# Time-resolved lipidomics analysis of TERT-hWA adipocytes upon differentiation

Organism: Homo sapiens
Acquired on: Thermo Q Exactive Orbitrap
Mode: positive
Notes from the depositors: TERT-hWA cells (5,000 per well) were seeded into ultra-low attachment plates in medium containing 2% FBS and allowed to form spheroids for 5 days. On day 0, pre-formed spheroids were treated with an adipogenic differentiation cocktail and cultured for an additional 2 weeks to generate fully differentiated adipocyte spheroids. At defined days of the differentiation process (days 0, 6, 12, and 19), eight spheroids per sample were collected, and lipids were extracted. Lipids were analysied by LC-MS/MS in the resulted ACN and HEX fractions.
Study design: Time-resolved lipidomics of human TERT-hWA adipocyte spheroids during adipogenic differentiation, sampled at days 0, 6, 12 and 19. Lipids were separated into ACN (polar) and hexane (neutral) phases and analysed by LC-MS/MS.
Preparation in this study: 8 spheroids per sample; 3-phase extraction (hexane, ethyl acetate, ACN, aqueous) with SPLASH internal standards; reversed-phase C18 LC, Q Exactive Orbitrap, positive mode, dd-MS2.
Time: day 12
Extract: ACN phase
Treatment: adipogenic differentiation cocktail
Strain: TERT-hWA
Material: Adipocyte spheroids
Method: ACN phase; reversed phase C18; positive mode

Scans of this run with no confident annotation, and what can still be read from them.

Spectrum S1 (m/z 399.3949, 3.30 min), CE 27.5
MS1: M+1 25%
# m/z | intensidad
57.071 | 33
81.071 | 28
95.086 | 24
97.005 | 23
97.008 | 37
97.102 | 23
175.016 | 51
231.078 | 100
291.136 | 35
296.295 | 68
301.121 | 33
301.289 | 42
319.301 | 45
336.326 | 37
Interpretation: Small ions: 97.102 C7H13+, 95.086 C7H11+, 81.071 C6H9+. No confident formula. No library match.

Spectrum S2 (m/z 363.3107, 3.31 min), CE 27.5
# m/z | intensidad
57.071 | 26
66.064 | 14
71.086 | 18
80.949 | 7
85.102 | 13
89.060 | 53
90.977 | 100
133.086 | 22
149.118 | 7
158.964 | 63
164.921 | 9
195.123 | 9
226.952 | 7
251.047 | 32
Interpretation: Best ion formula, uncertain: C20H43O5+. Some main peaks are unassigned, so the spectrum may be mixed. The spectrum may be mixed.

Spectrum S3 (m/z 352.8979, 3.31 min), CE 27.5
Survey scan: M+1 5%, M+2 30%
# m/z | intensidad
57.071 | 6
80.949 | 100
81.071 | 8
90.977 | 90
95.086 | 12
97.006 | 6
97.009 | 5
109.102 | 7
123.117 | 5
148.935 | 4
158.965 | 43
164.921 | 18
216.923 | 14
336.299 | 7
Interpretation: Likely inorganic or metal-containing ion.

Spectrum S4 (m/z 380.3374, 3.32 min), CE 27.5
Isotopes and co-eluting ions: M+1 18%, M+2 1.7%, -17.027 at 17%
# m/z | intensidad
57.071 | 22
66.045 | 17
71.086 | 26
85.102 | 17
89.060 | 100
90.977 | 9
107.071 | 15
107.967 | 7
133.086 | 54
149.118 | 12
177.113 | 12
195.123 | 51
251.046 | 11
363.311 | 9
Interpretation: Likely 3,6,9,12-Tetraoxatetracosan-1-ol, CCCCCCCCCCCCOCCOCCOCCOCCO or a close isomer (C20H42O5, [M+NH4]+). Class: Organooxygen compounds.
Peak assignments: 57.071 = C4H9+; 71.086 = C5H11+; 85.102 = C6H13+; 107.071 = C4H11O3+; 149.118 = C7H17O3+; 195.123 = C8H19O5+; 363.311 = C20H43O5+ loss of NH3
Chance of each structure for C20H42O5 [M+NH4]+: 3,6,9,12-Tetraoxatetracosan-1-ol, CCCCCCCCCCCCOCCOCCOCCOCCO, p=0.78; 2-[2-[2-[2-(5-methylundecoxy)ethoxy]ethoxy]ethoxy]ethanol, CCCCCCC(C)CCCCOCCOCCOCCOCCO, p=0.05; other, p=0.17

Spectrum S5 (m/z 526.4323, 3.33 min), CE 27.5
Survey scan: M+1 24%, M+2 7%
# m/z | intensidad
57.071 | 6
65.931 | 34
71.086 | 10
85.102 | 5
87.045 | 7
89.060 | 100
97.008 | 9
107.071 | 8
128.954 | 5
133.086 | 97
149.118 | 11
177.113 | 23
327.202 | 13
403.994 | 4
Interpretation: Ion C27H60NO8+, likely [M+NH4]+ of C27H56O8; structure open.
Peak assignments: 57.071 = C4H9+; 71.086 = C5H11+; 85.102 = C6H13+; 87.045 = C4H7O2+; 107.071 = C4H11O3+; 149.118 = C7H17O3+; 327.202 = C14H31O8+
Chance of each structure for C27H56O8 [M+NH4]+: CCCCCCCCCCCCCOCCOCCOCCOCCOCCOCCOCCO, p=0.27; CC(C)CCCCCCCCCCOCCOCCOCCOCCOCCOCCOCCO, p=0.07; CCCCCCCCCCCC(C)OCCOCCOCCOCCOCCOCCOCCO (in silico), p=0.04; other, p=0.62

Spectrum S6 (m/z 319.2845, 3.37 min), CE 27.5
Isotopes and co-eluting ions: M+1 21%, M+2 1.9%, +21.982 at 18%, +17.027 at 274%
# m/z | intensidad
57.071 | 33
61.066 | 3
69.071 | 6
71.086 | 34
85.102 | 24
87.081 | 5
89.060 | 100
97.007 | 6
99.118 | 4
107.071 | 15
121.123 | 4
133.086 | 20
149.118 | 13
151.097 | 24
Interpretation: Ion C18H39O4+, likely [M+H]+ of C18H38O4; structure open. Class: Organooxygen compounds.
Peak assignments: 57.071 = C4H9+; 69.071 = C5H9+; 71.086 = C5H11+; 85.102 = C6H13+; 87.081 = C5H11O+; 107.071 = C4H11O3+; 149.118 = C7H17O3+; 151.097 = C6H15O4+
Chance of each structure for C18H38O4 [M+H]+: Triethylene Glycol Monododecyl Ether, CCCCCCCCCCCCOCCOCCOCCO, p=0.30; other, p=0.70

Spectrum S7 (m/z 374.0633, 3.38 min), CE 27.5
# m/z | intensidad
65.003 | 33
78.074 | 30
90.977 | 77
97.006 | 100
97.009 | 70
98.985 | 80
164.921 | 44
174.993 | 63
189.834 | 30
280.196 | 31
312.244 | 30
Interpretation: Likely inorganic or metal-containing ion. A better scan would help confirm this. The spectrum may be mixed.

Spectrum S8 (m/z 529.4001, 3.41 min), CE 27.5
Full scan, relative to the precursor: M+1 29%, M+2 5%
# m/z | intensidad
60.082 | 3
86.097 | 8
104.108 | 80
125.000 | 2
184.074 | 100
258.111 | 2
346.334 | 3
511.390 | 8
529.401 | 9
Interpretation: Tentative formulas, best first: C32H53N2O4+ 0.78. If right, neutral C32H52N2O4, [M+H]+. Assuming C32H53N2O4+: peaks explained: 511.390 C32H51N2O3+, 104.108 C5H14NO+, 86.097 C5H12N+. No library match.

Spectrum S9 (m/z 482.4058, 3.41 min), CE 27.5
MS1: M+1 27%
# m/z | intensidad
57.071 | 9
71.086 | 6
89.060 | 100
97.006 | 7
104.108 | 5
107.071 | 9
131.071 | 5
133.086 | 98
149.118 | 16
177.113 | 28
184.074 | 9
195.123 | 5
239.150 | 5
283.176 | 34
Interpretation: Ion C25H56NO7+, likely [M+NH4]+ of C25H52O7; structure open.
Peak assignments: 57.071 = C4H9+; 71.086 = C5H11+; 107.071 = C4H11O3+; 131.071 = C6H11O3+; 149.118 = C7H17O3+; 195.123 = C8H19O5+; 239.150 = C10H23O6+; 283.176 = C12H27O7+
Chance of each structure for C25H52O7 [M+NH4]+: CCCCCCCCCCCCCOCCOCCOCCOCCOCCOCCO, p=0.27; CCCCCCCCCCCC(C)OCCOCCOCCOCCOCCOCCO (in silico), p=0.08; other, p=0.65

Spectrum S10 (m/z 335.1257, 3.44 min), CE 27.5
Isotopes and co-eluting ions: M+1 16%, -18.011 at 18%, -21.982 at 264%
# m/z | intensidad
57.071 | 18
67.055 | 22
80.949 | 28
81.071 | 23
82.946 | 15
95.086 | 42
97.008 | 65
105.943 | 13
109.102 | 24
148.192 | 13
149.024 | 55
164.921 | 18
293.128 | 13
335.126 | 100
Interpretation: Composition C19H20NaO4+; not identified further. This ion alone may not settle the call.

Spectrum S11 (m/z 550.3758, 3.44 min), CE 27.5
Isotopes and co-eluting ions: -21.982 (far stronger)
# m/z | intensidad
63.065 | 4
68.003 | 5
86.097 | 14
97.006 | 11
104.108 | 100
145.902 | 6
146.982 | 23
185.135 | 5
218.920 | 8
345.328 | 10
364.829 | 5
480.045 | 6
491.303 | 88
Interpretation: Precursor loses C3H9N to 491.303. Small ions: 104.108 C5H14NO+, 86.097 C5H12N+. Commonly read as 104.108 (choline), though other structures fit. No confident formula. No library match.

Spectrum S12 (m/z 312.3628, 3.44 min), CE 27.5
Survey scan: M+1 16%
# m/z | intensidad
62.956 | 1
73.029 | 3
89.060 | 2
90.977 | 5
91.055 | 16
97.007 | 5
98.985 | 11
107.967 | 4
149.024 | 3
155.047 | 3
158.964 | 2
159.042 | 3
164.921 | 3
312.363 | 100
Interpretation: Small ions: 91.055 C7H7+, 89.060 C4H9O2+. Commonly read as 91.055 (benzyl or tropylium), though other structures fit. No confident formula. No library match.

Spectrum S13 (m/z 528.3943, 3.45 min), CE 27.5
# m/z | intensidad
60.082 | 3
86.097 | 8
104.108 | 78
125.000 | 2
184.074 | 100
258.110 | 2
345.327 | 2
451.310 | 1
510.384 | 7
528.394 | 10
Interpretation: Small ions: 104.108 C5H14NO+, 86.097 C5H12N+. Commonly read as 104.108 (choline), though other structures fit. No confident formula. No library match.

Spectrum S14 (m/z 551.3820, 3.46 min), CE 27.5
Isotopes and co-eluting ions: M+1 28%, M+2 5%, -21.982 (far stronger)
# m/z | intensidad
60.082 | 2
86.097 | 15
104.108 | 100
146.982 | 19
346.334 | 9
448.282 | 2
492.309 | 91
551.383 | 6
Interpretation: Precursor loses C3H9N to 492.309. Small ions: 104.108 C5H14NO+, 86.097 C5H12N+. Commonly read as 104.108 (choline), though other structures fit. No confident formula. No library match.

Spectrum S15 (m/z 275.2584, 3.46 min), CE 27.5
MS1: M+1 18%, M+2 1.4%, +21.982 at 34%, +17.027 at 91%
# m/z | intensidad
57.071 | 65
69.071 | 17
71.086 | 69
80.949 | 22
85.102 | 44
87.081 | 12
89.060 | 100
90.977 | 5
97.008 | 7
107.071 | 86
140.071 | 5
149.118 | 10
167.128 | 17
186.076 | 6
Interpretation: Likely 2-(2-dodecoxyethoxy)ethanol, CCCCCCCCCCCCOCCOCCO or a close isomer (C16H34O3, [M+H]+).
Peak assignments: 57.071 = C4H9+; 69.071 = C5H9+; 71.086 = C5H11+; 85.102 = C6H13+; 87.081 = C5H11O+; 107.071 = C4H11O3+; 149.118 = C7H17O3+
Chance of each structure for C16H34O3 [M+H]+: 2-(2-dodecoxyethoxy)ethanol, CCCCCCCCCCCCOCCOCCO, p=0.75; other, p=0.25

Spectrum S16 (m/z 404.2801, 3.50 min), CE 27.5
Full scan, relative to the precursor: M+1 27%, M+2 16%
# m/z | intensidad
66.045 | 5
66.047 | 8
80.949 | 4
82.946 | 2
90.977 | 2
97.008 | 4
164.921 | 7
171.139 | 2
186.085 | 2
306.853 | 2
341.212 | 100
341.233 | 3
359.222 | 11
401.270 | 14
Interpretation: Best ion formula, uncertain: C24H38NO4+.
Peak assignments: 341.212 = C22H29O3+ loss of C2H9NO; 359.222 = C22H31O4+ loss of C2H7N

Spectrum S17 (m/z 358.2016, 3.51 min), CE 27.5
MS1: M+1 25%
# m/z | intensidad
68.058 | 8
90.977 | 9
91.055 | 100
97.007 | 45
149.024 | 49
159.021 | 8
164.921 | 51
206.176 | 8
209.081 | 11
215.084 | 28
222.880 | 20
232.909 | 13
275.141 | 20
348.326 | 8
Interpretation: Best ion formula, uncertain: C21H28NO4+. The call may need more than this one scan.

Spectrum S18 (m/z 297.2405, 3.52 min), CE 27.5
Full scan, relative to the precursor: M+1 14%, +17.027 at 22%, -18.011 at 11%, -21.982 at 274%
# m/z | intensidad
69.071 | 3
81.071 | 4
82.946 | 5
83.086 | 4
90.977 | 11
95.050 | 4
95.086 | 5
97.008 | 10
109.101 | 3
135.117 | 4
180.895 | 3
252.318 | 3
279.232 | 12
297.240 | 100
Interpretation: Composition C16H34NaO3+; not identified further. This ion alone may not settle the call.

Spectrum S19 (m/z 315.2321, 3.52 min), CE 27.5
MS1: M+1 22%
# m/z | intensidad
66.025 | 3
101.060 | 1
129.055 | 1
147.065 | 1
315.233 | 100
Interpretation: Composition C21H31O2+; not identified further. A better scan would help confirm this.

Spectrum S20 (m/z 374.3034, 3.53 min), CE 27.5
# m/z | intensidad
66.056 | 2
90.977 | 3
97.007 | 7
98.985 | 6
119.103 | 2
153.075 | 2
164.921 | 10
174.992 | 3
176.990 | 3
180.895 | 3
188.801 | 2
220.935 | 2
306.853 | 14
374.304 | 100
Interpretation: Composition C22H41NNaO2+; not identified further. This ion alone may not settle the call. The spectrum may be mixed.

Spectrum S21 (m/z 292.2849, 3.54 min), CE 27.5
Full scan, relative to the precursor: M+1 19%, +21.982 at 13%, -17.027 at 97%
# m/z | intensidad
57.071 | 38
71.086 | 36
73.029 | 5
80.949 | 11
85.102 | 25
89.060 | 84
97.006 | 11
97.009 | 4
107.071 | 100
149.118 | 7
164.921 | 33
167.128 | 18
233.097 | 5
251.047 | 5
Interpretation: Ion C16H38NO3+, likely [M+NH4]+ of C16H34O3; structure open.
Peak assignments: 57.071 = C4H9+; 71.086 = C5H11+; 73.029 = C3H5O2+; 85.102 = C6H13+; 107.071 = C4H11O3+; 149.118 = C7H17O3+
Chance of each structure for C16H34O3 [M+NH4]+: 2-(2-dodecoxyethoxy)ethanol, CCCCCCCCCCCCOCCOCCO, p=0.48; other, p=0.52

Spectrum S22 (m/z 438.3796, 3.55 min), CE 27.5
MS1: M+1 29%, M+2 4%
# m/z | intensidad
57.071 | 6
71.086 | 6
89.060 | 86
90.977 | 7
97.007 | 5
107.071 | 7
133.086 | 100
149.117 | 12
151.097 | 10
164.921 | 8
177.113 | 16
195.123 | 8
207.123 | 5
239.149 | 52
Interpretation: Ion C23H52NO6+, likely [M+NH4]+ of C23H48O6; structure open. Class: Organooxygen compounds.
Peak assignments: 57.071 = C4H9+; 71.086 = C5H11+; 107.071 = C4H11O3+; 149.117 = C7H17O3+; 151.097 = C6H15O4+; 195.123 = C8H19O5+; 207.123 = C9H19O5+; 239.149 = C10H23O6+
Chance of each structure for C23H48O6 [M+NH4]+: 2-[2-[2-[2-(2-tridecoxyethoxy)ethoxy]ethoxy]ethoxy]ethanol, CCCCCCCCCCCCCOCCOCCOCCOCCOCCO, p=0.13; CCCCCCCCCCCC(C)OCCOCCOCCOCCOCCO (in silico), p=0.08; CCCCCCCC(CCCCC)OCCOCCOCCOCCOCCO, p=0.03; other, p=0.76

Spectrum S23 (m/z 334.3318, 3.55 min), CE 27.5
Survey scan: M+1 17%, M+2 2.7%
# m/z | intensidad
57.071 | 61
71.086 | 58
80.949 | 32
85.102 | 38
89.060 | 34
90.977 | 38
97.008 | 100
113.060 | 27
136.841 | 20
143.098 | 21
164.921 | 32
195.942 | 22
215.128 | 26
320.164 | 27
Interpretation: Best ion formula, uncertain: C19H44NO3+. Some main peaks are unassigned, so the spectrum may be mixed.

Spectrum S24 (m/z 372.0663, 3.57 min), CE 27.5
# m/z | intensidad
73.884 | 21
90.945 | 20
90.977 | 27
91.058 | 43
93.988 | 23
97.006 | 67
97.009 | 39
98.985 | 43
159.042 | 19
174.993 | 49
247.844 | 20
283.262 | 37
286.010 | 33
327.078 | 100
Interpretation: Likely inorganic or metal-containing ion. A better scan would help confirm this. The spectrum may be mixed.

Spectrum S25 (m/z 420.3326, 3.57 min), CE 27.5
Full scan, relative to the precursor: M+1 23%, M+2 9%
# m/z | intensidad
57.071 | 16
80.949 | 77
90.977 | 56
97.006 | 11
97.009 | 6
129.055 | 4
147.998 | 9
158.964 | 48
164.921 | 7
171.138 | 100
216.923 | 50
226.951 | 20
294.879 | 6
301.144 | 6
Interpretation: [M+NH4]+ of C22H42O6; best candidate, uncertain: Triethylene glycol bis(2-ethylhexanoate), CCCCC(CC)C(=O)OCCOCCOCCOC(=O)C(CC)CCCC. Some main peaks are unassigned, so the spectrum may be mixed.

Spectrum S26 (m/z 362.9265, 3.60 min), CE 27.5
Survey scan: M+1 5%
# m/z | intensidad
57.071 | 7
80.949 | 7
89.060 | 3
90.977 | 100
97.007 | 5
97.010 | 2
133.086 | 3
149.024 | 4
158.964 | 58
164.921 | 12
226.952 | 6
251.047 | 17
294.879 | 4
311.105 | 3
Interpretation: Reads as salt cluster ion (C5H5O10Na6+).

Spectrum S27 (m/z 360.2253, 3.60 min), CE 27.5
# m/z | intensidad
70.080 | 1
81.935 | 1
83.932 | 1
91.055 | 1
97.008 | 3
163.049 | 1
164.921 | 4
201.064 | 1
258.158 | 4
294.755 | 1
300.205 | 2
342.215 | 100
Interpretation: Best ion formula, uncertain: C22H31O4+. The selected precursor is its M+1 isotope peak.

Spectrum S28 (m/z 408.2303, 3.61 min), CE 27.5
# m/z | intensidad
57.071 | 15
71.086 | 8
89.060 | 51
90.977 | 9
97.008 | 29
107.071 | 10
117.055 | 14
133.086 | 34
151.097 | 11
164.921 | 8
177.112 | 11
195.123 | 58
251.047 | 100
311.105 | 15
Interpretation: Small ions: 151.097 C6H15O4+, 133.086 C6H13O3+, 117.055 C5H9O3+, 107.071 C4H11O3+, 89.060 C4H9O2+. Commonly read as 133.086 (polyethylene glycol unit), 89.060 (polyethylene glycol unit), though other structures fit. No confident formula. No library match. The spectrum may be mixed.

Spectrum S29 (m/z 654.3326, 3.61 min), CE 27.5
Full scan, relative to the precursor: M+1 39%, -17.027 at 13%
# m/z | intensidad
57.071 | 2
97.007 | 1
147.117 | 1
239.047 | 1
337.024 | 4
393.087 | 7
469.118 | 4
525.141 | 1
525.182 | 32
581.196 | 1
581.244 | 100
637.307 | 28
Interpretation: [M+NH4]+ of C33H50O8P2; best candidate, uncertain: CC(C)(C)c1ccc(OP2(=O)OCC3(CO2)COP(=O)(Oc2ccc(C(C)(C)C)cc2C(C)(C)C)OC3)c(C(C)(C)C)c1.
Peak assignments: 337.024 = C11H15O8P2+; 393.087 = C15H23O8P2+; 525.182 = C25H35O8P2+; 581.244 = C29H43O8P2+ loss of C4H11N; 637.307 = C33H51O8P2+ loss of NH3
Chance of each structure for C33H50O8P2 [M+NH4]+: CC(C)(C)c1ccc(OP2(=O)OCC3(CO2)COP(=O)(Oc2ccc(C(C)(C)C)cc2C(C)(C)C)OC3)c(C(C)(C)C)c1, p=0.65; other, p=0.35
